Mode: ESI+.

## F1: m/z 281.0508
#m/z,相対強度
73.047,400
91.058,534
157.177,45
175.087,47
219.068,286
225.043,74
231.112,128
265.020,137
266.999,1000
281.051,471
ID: Reads as siloxane background ion. Estimated probability 0.95. RT = 2.5 min

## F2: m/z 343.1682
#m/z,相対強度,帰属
55.055,157,C4H7+
83.050,1000,C5H7O+
114.037,100,C5H8NS+
130.086,41,C6H12NO2+
142.086,177,C7H12NO2+
184.097,71,C9H14NO3+
243.116,84,C11H19N2O2S+
261.127,98,C11H21N2O3S+ (C5H6O lost)
343.169,427,precursor
ID: Best ion formula, uncertain: C16H27N2O4S+. Estimated probability 0.71. RT = 2.9 min

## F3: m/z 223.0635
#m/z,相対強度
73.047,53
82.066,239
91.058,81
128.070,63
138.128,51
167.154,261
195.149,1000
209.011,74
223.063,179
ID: By mass alone: 82.066 C5H8N+. RT = 2.7 min

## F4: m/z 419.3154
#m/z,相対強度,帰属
57.071,483,C4H9+
71.086,1000,C5H11+
85.102,544,C6H13+
102.998,47,
149.023,952,C8H5O3+
223.165,88,
ID: C26H43O4+; most likely C26H42O4 as [M+H]+. No structure assigned. Likely class: Benzene and substituted derivatives. Estimated probability 0.98. RT = 3.6 min.
Candidates for C26H42O4 [M+H]+, with the chance of each: Diisononyl phthalate, CC(C)CCCCCCOC(=O)c1ccccc1C(=O)OCCCCCCC(C)C (0.30); Bis(3,5,5-trimethylhexyl) phthalate, CC(CCOC(=O)c1ccccc1C(=O)OCCC(C)CC(C)(C)C)CC(C)(C)C (0.05); bis(2,4-dimethylheptyl) benzene-1,2-dicarboxylate, CCCC(C)CC(C)COC(=O)c1ccccc1C(=O)OCC(C)CC(C)CCC (0.03); none of these (0.62)

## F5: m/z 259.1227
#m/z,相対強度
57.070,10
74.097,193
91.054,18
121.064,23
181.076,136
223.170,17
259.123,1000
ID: C18H15N2+; most likely C18H14N2 as [M+H]+. No structure assigned. RT = 2.7 min

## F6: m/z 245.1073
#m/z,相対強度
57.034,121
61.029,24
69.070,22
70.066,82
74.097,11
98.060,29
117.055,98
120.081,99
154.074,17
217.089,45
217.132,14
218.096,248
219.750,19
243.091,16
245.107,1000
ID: Ion formula C17H13N2+; adduct and structure open. This scan alone may not settle the call. RT = 3.6 min

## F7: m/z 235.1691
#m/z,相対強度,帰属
57.071,406,C4H9+
58.924,40,
113.081,37,
154.838,41,
179.107,366,C11H15O2+ (C4H8 lost)
222.759,72,
235.169,1000,precursor
ID: [M+H]+ of C15H22O2; best candidate, uncertain: 3,5-Ditert-butyl-4-hydroxybenzaldehyde, CC(C)(C)c1cc(C=O)cc(C(C)(C)C)c1O. Estimated probability 0.52. RT = 2.9 min.
Candidates for C15H22O2 [M+H]+, with the chance of each: 3,5-Ditert-butyl-4-hydroxybenzaldehyde, CC(C)(C)c1cc(C=O)cc(C(C)(C)C)c1O (0.52); 3,5-Di-tert-butylsalicylaldehyde, CC(C)(C)c1cc(C=O)c(O)c(C(C)(C)C)c1 (0.05); none of these (0.43)

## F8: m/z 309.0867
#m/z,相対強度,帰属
206.084,57,
235.087,45,C15H11N2O+ (C2H2O3 lost)
263.081,1000,C16H11N2O2+ (CH2O2 lost)
281.092,308,C16H13N2O3+ (CO lost)
309.087,429,precursor
ID: Likely Flazin, O=C(O)c1cc2c([nH]c3ccccc32)c(-c2ccc(CO)o2)n1 (C17H12N2O4, [M+H]+). Estimated probability 0.76. RT = 3.2 min.
Candidates for C17H12N2O4 [M+H]+, with the chance of each: Flazin, O=C(O)c1cc2c([nH]c3ccccc32)c(-c2ccc(CO)o2)n1 (0.76); none of these (0.24)

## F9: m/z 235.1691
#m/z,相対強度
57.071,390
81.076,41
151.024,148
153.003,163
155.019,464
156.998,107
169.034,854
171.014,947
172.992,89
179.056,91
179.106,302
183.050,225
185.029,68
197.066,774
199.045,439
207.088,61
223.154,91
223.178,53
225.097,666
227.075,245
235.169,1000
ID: Ion formula C15H23O2+; adduct and structure open. This scan alone may not settle the call. Much of the strong signal is not assigned to this ion. RT = 3.8 min

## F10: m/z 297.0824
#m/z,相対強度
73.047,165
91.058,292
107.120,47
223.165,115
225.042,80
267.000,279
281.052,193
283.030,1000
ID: Likely iron adduct ion: FeC10H25O4S+. Estimated probability 0.68. RT = 3.6 min

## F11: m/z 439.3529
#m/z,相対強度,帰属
58.066,99,C3H8N+
74.060,32,C3H8NO+
81.070,32,C6H9+
83.049,27,C5H7O+
109.065,18,C7H9O+
156.139,16,C9H18NO+
166.122,24,C10H16NO+
182.117,32,C10H16NO2+
200.128,124,C10H18NO3+
222.148,47,C13H20NO2+
238.217,24,C15H28NO+
240.159,51,C13H22NO3+
256.227,366,C15H30NO2+
257.186,27,C13H25N2O3+
338.269,45,C20H36NO3+
366.263,23,C21H36NO4+ (C4H11N lost)
439.352,1000,precursor
ID: [M+H]+ of C25H46N2O4; best candidate, uncertain: CC1(C)CC2(CC(C)(C)N1)OC1(CCCCCCCCCCC1)N(CC(O)CO)C2=O. Likely class: Azaspirodecane derivatives. Estimated probability 0.62. RT = 3.5 min.
Candidates for C25H46N2O4 [M+H]+, with the chance of each: CC1(C)CC2(CC(C)(C)N1)OC1(CCCCCCCCCCC1)N(CC(O)CO)C2=O (0.62); none of these (0.38)

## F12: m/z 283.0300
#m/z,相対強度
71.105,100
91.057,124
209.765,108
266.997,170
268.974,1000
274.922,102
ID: Reads as inorganic or metal-containing ion. Estimated probability 0.80. RT = 2.6 min

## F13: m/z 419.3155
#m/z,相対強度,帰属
57.071,456,C4H9+
71.086,1000,C5H11+
85.102,471,C6H13+
114.113,49,
149.023,870,C8H5O3+
174.884,50,
303.329,72,
322.023,47,
323.274,47,C24H35+ (C2H8O4 lost)
361.211,56,
ID: C26H43O4+; most likely C26H42O4 as [M+H]+. No structure assigned. Likely class: Benzene and substituted derivatives. Estimated probability 0.97. RT = 3.3 min.
Candidates for C26H42O4 [M+H]+, with the chance of each: Diisononyl phthalate, CC(C)CCCCCCOC(=O)c1ccccc1C(=O)OCCCCCCC(C)C (0.30); Bis(3,5,5-trimethylhexyl) phthalate, CC(CCOC(=O)c1ccccc1C(=O)OCCC(C)CC(C)(C)C)CC(C)(C)C (0.05); bis(2,4-dimethylheptyl) benzene-1,2-dicarboxylate, CCCC(C)CC(C)COC(=O)c1ccccc1C(=O)OCC(C)CC(C)CCC (0.03); none of these (0.62)

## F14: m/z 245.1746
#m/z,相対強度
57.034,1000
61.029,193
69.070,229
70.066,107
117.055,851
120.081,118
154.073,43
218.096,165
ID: By mass alone: 120.081 C8H10N+, 117.055 C5H9O3+. RT = 3.7 min

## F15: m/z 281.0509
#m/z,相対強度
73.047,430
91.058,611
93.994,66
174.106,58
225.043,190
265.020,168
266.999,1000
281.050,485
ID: Reads as siloxane background ion. Estimated probability 0.95. RT = 3.9 min

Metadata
Organism: Pseudomonas donghuensis
Instrument: Q Exactive HF
Strain: SVBP6
Study: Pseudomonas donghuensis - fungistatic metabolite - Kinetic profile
